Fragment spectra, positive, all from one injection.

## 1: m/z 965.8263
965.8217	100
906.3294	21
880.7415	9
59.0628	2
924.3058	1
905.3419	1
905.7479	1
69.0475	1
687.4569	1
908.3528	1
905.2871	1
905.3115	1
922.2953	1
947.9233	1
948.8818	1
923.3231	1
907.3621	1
Tentative composition C61H109N2O6+. Another ion of the same compound would help confirm this. tR 10.4 min.

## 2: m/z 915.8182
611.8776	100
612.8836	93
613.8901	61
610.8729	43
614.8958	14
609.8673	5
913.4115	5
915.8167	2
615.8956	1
Tentative composition C58H108NO6+. The selected precursor is its M+1 isotope peak. tR 10.4 min.

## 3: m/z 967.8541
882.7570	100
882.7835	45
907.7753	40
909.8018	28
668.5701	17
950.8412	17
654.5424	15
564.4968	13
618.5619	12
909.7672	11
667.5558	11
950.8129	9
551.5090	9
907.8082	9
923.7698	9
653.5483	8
Tentative composition C62H112NO6+. The selected precursor is its M+1 isotope peak. tR 10.6 min.

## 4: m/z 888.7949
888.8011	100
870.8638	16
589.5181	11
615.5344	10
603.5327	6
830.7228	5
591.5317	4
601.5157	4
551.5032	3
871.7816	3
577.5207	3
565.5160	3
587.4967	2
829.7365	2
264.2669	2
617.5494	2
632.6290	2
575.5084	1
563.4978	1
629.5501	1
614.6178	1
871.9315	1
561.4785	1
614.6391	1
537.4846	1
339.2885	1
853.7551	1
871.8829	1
Ion formula C56H106NO6+; adduct and structure open. tR 10.5 min.
Assigned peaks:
888.8011 precursor
830.7228 C52H96NO6+
632.6290 C42H82NO2+
629.5501 C41H73O4+
617.5494 C40H73O4+
615.5344 C40H71O4+
603.5327 C39H71O4+
601.5157 C39H69O4+
591.5317 C38H71O4+
589.5181 C38H69O4+
577.5207 C37H69O4+
565.5160 C36H69O4+
551.5032 C35H67O4+
537.4846 C34H65O4+
264.2669 C18H34N+

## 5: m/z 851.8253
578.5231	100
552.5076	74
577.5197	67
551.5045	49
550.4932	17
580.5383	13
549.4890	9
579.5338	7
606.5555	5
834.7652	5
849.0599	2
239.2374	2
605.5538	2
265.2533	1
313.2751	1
Tentative composition C54H108NO5+. tR 10.5 min.

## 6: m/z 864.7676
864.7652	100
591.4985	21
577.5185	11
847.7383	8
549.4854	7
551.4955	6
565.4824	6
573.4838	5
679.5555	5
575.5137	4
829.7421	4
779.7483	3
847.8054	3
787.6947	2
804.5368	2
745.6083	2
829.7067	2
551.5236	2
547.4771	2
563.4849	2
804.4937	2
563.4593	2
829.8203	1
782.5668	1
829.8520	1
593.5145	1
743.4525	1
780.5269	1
Tentative composition C53H102NO7+. tR 9.6 min.
Assigned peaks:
864.7652 precursor
847.7383 C53H99O7+
779.7483 C50H99O5+
593.5145 C37H69O5+
591.4985 C37H67O5+
577.5185 C37H69O4+
565.4824 C35H65O5+
563.4849 C32H67O7+
549.4854 C35H65O4+

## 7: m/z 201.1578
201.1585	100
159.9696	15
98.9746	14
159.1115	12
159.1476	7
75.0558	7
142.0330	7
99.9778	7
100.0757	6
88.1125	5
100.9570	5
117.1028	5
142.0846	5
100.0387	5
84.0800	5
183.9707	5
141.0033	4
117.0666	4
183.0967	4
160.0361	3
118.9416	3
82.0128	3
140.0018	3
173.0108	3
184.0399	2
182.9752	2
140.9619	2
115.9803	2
Precursor loses C2H2O to 159.1476, C3H6 to 159.1115, C3H9N to 142.0846. Fragments with one fitting formula: 100.0757 C5H10NO+, 100.0387 C4H6NO2+, 88.1125 C5H14N+, 84.0800 C5H10N+. tR 11.8 min.

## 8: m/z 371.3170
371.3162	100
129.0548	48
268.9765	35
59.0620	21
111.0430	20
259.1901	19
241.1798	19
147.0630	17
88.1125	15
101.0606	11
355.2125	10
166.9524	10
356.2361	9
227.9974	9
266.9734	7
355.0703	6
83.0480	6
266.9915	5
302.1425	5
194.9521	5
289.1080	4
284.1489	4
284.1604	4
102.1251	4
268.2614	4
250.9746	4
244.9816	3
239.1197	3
Tentative composition C22H43O4+. This scan alone may not settle the call. tR 10.7 min.

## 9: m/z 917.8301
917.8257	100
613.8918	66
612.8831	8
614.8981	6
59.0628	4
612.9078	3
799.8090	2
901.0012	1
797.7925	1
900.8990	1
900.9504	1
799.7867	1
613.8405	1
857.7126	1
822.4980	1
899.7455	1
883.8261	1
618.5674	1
Tentative composition C57H109N2O6+. Another ion of the same compound would help confirm this. tR 10.6 min.

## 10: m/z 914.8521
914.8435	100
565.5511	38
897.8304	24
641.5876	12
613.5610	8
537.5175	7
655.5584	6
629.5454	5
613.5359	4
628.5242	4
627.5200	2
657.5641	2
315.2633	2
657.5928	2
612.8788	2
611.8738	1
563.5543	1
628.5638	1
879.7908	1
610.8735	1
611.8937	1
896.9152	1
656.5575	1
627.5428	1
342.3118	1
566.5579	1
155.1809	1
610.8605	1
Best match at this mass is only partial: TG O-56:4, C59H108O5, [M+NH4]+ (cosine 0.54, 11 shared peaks). tR 11.1 min.

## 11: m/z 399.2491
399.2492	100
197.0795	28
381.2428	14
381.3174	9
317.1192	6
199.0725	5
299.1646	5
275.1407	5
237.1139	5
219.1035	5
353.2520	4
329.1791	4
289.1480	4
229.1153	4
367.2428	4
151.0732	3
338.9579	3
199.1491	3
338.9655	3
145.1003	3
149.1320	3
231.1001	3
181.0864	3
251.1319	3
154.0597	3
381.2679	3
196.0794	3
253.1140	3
Tentative composition C18H40O7P+. This scan alone may not settle the call. tR 9.5 min.

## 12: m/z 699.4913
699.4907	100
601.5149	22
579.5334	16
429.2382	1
C37H73NaO8P+; most likely C37H73O8P as [M+Na]+. No structure assigned. tR 11.5 min.
Assigned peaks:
699.4907 precursor
601.5149 C37H70NaO4+
579.5334 C35H72NaO4+

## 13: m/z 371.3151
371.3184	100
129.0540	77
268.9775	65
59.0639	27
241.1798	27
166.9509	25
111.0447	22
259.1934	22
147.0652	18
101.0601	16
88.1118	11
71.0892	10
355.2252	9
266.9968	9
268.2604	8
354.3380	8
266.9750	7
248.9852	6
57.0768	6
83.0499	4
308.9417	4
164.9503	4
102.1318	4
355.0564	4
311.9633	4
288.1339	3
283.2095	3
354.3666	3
Fragments with one fitting formula: 111.0447 C6H7O2+, 101.0601 C5H9O2+, 88.1118 C5H14N+, 83.0499 C5H7O+. tR 10.0 min.

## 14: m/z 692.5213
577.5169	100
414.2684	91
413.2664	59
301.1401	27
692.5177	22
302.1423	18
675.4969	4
Tentative composition C37H75NO8P+. Likely class: Glycerophospholipids. tR 11.2 min.
Assigned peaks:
692.5177 precursor
675.4969 C37H72O8P+
413.2664 C19H42O7P+
301.1401 C11H26O7P+

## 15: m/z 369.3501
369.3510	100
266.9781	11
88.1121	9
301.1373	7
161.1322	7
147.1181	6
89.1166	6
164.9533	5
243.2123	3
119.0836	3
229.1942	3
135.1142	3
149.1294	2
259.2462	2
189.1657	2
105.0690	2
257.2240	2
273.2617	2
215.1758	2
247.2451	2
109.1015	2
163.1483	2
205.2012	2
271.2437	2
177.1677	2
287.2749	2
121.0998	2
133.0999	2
Tentative composition C27H45+. This scan alone may not settle the call. tR 11.0 min.

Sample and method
Sample origin: Mus musculus
Study design: Macrophages from wild type and RAGE knockout mice were left untreated or exposed to BSA control, palmitate plus oleate, or conditioned media from adipocytes treated with BSA or palmitate plus oleate. The study examines how fatty acids and genotype affect macrophage lipid levels, with 4 replicates per group.
Sample: treatment: BSA (control); method: QTOF positive mode; material: macrophages; genotype: wild type
Dataset: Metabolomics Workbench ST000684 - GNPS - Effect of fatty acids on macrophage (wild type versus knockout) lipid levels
